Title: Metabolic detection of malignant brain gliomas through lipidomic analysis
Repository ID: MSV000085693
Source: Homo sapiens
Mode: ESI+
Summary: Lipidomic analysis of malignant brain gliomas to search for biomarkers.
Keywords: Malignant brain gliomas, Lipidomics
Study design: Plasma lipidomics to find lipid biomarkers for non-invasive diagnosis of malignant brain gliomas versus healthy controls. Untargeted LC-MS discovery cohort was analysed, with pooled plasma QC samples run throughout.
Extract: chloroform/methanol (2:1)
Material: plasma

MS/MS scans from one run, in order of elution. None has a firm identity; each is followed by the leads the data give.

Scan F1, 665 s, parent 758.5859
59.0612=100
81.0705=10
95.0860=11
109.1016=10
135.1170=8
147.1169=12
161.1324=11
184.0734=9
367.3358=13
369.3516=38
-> Small ions: 135.1170 C10H15+, 109.1016 C8H13+, 95.0860 C7H11+, 81.0705 C6H9+, 59.0612 C2H7N2+.

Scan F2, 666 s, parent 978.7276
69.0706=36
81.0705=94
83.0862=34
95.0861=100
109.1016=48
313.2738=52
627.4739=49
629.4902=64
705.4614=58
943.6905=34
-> Mass differences fit H2O + NH3 to 943.6905. Small ions: 109.1016 C8H13+, 95.0861 C7H11+, 83.0862 C6H11+, 81.0705 C6H9+, 69.0706 C5H9+.

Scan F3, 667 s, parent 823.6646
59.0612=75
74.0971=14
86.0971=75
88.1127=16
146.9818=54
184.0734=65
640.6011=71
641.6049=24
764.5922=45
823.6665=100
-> Ion formula probably C46H93N2NaO6P+. Confidence 0.66.
Peaks: m/z 59.0612 C2H7N2+; m/z 74.0971 C4H12N+; m/z 86.0971 C5H12N+; m/z 88.1127 C5H14N+; m/z 764.5922 C43H84NNaO6P+ (loss of C3H9N); m/z 823.6665 precursor

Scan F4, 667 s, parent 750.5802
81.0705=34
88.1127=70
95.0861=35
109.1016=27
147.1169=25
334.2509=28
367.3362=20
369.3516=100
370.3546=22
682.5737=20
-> Small ions: 109.1016 C8H13+, 95.0861 C7H11+, 88.1127 C5H14N+, 81.0705 C6H9+.

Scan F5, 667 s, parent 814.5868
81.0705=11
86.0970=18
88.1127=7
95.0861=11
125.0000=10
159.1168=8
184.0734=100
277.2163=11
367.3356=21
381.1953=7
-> Small ions: 95.0861 C7H11+, 88.1127 C5H14N+, 86.0970 C5H12N+, 81.0705 C6H9+.

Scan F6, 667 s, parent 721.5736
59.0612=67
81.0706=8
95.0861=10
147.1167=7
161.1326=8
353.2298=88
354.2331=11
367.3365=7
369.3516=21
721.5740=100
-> Small ions: 95.0861 C7H11+, 81.0706 C6H9+, 59.0612 C2H7N2+. Candidate ion formulas, none certain: C42H77N2O7+ (100% of fragment height).

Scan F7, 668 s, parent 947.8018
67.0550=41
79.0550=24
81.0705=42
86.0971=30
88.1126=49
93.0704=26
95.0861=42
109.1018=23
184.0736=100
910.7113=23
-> Small ions: 109.1018 C8H13+, 95.0861 C7H11+, 93.0704 C7H9+, 88.1126 C5H14N+, 86.0971 C5H12N+, 81.0705 C6H9+, 79.0550 C6H7+, 67.0550 C5H7+.

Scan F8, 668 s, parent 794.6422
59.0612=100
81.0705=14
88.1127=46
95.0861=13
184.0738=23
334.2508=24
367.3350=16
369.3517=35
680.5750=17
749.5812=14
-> Ion formula probably C45H90NNaO6P+. Another ion of the same compound would help confirm this. Confidence 0.74.
Peaks: m/z 81.0705 C6H9+; m/z 88.1127 C5H14N+; m/z 95.0861 C7H11+; m/z 749.5812 C43H83NaO6P+ (loss of C2H7N)

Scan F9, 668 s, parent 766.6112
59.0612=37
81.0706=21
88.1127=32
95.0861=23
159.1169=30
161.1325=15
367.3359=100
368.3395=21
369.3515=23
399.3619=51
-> Small ions: 95.0861 C7H11+, 88.1127 C5H14N+, 81.0706 C6H9+, 59.0612 C2H7N2+.

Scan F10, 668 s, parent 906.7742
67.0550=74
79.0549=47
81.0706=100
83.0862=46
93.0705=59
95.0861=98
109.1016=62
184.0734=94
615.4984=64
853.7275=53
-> Small ions: 109.1016 C8H13+, 95.0861 C7H11+, 93.0705 C7H9+, 83.0862 C6H11+, 81.0706 C6H9+, 79.0549 C6H7+, 67.0550 C5H7+.

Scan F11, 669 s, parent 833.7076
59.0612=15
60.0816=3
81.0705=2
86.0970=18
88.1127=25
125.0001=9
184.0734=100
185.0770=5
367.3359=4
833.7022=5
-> Likely formula C47H97N2O7P ([M+H]+, ion C47H98N2O7P+). A better scan would help confirm this. Confidence 0.83.
Peaks: m/z 59.0612 C2H7N2+; m/z 86.0970 C5H12N+; m/z 88.1127 C5H14N+; m/z 125.0001 C2H6O4P+

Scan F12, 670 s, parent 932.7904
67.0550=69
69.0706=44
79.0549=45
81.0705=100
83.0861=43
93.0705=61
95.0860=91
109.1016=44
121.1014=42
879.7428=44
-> Small ions: 121.1014 C9H13+, 109.1016 C8H13+, 95.0860 C7H11+, 93.0705 C7H9+, 83.0861 C6H11+, 81.0705 C6H9+, 79.0549 C6H7+, 69.0706 C5H9+, 67.0550 C5H7+.

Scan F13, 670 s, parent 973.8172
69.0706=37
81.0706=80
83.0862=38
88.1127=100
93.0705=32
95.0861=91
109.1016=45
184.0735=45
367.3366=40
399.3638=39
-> Small ions: 109.1016 C8H13+, 95.0861 C7H11+, 93.0705 C7H9+, 88.1127 C5H14N+, 83.0862 C6H11+, 81.0706 C6H9+, 69.0706 C5H9+.

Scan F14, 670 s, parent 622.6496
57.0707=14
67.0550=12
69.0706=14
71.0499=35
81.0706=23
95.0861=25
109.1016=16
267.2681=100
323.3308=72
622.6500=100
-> Candidate ion formulas, none certain: C41H84NO2+ (85% of fragment height). Under C41H84NO2+: peaks explained: 323.3308 C22H43O+, 267.2681 C18H35O+, 109.1016 C8H13+, 95.0861 C7H11+, 81.0706 C6H9+, 71.0499 C4H7O+, 69.0706 C5H9+, 67.0550 C5H7+, 57.0707 C4H9+.

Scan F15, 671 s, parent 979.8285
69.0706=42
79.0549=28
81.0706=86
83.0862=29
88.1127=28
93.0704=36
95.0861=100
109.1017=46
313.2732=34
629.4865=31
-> Small ions: 109.1017 C8H13+, 95.0861 C7H11+, 93.0704 C7H9+, 88.1127 C5H14N+, 83.0862 C6H11+, 81.0706 C6H9+, 79.0549 C6H7+, 69.0706 C5H9+.

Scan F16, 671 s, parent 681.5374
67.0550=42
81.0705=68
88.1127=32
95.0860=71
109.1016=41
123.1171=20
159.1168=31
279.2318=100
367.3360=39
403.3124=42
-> Small ions: 123.1171 C9H15+, 109.1016 C8H13+, 95.0860 C7H11+, 88.1127 C5H14N+, 81.0705 C6H9+, 67.0550 C5H7+.

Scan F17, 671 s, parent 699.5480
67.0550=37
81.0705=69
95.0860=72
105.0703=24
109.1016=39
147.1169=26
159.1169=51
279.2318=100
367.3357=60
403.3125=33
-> Small ions: 109.1016 C8H13+, 105.0703 C8H9+, 95.0860 C7H11+, 81.0705 C6H9+, 67.0550 C5H7+. Candidate ion formulas, none certain: C39H75N2O8+ (95% of fragment height).

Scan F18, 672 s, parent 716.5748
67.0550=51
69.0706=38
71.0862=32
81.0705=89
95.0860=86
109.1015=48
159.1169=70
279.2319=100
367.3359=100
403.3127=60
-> Small ions: 109.1015 C8H13+, 95.0860 C7H11+, 81.0705 C6H9+, 71.0862 C5H11+, 69.0706 C5H9+, 67.0550 C5H7+.

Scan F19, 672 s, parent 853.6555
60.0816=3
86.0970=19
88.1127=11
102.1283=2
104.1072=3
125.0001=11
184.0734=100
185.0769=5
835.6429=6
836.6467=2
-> Small ions: 88.1127 C5H14N+, 86.0970 C5H12N+.

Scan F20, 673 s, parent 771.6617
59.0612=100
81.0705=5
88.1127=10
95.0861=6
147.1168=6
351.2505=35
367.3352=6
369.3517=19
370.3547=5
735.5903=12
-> Small ions: 95.0861 C7H11+, 88.1127 C5H14N+, 59.0612 C2H7N2+.

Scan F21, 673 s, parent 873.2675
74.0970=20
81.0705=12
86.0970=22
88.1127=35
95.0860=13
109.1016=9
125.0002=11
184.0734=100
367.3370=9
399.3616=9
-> Small ions: 109.1016 C8H13+, 95.0860 C7H11+, 88.1127 C5H14N+, 86.0970 C5H12N+, 81.0705 C6H9+, 74.0970 C4H12N+.

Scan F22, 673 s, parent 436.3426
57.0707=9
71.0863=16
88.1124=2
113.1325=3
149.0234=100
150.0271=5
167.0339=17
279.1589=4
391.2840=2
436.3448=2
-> Likely formula C26H42O4 ([M+NH4]+, ion C26H46NO4+). Likely class: Benzene and substituted derivatives. Confidence 0.93.
Possible structures for C26H42O4 [M+NH4]+ (probability): Dinonyl phthalate, CCCCCCCCCOC(=O)c1ccccc1C(=O)OCCCCCCCCC: 0.11; Octyl decyl phthalate, CCCCCCCCCCOC(=O)c1ccccc1C(=O)OCCCCCCCC: 0.05; 1-O-heptyl 2-O-undecyl benzene-1,2-dicarboxylate, CCCCCCCCCCCOC(=O)c1ccccc1C(=O)OCCCCCCC: 0.04; bis(2-ethylheptyl) benzene-1,2-dicarboxylate, CCCCCC(CC)COC(=O)c1ccccc1C(=O)OCC(CC)CCCCC: 0.03; not listed: 0.77
Peaks: m/z 57.0707 C4H9+; m/z 71.0863 C5H11+; m/z 149.0234 C8H5O3+; m/z 167.0339 C8H7O4+; m/z 279.1589 C16H23O4+; m/z 436.3448 precursor

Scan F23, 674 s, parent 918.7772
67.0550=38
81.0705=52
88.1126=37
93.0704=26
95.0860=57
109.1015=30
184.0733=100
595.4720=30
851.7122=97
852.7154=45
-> Small ions: 109.1015 C8H13+, 95.0860 C7H11+, 93.0704 C7H9+, 88.1126 C5H14N+, 81.0705 C6H9+, 67.0550 C5H7+.

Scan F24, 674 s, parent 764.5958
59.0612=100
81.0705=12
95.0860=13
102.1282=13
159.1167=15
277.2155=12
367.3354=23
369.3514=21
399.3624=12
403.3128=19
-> Small ions: 102.1282 C6H16N+, 95.0860 C7H11+, 81.0705 C6H9+, 59.0612 C2H7N2+.

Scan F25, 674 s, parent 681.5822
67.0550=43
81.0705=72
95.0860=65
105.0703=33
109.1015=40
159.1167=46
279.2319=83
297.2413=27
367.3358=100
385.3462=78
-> Ion formula probably C41H78NO6+. What was isolated is the M+1 isotope of that ion. Confidence 0.57.

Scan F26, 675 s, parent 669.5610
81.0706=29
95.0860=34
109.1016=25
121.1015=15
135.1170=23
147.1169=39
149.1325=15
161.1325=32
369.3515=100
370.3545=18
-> Small ions: 135.1170 C10H15+, 121.1015 C9H13+, 109.1016 C8H13+, 95.0860 C7H11+, 81.0706 C6H9+. Candidate ion formulas, none certain: C47H73O2+ (95% of fragment height).

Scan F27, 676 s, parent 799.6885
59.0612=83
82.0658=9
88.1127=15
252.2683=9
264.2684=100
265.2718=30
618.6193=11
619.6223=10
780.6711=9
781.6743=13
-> Tentatively the lipid HexCer 41:1;O2 (C47H91NO8, [M+H]+). What was isolated is the M+1 isotope of that ion. Confidence 0.68.

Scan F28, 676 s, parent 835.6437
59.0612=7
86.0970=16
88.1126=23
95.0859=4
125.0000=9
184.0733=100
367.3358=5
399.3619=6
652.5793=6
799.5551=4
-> Small ions: 88.1126 C5H14N+, 86.0970 C5H12N+, 59.0612 C2H7N2+.

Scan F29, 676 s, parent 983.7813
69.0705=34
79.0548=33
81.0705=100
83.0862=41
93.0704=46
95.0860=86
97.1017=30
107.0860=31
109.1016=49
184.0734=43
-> Small ions: 109.1016 C8H13+, 107.0860 C8H11+, 97.1017 C7H13+, 95.0860 C7H11+, 93.0704 C7H9+, 83.0862 C6H11+, 81.0705 C6H9+, 79.0548 C6H7+, 69.0705 C5H9+.

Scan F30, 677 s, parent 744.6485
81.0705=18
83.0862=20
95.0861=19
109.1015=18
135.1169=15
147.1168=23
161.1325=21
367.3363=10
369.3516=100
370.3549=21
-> Likely formula C47H82O5 ([M+NH4]+, ion C47H86NO5+). Confidence 0.77.
Peaks: m/z 81.0705 C6H9+; m/z 83.0862 C6H11+; m/z 95.0861 C7H11+; m/z 109.1015 C8H13+; m/z 135.1169 C10H15+; m/z 147.1168 C11H15+; m/z 161.1325 C12H17+; m/z 367.3363 C27H43+; m/z 369.3516 C27H45+
